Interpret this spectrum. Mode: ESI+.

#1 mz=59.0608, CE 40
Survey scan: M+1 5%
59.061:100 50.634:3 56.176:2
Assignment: Composition C2H7N2+; not identified further. May be an in-source fragment. Eluted at 3.8 min.

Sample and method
Mass spectrometer: Thermo Q Exactive HF-X Orbitrap
Run type: pooled QC
Method: positive ion data-dependent MS/MS
This injection: chromatography: HILIC; SeQuant ZIC- pHILIC (150 x 2.1mm,5um); material: Blood (serum)
Project: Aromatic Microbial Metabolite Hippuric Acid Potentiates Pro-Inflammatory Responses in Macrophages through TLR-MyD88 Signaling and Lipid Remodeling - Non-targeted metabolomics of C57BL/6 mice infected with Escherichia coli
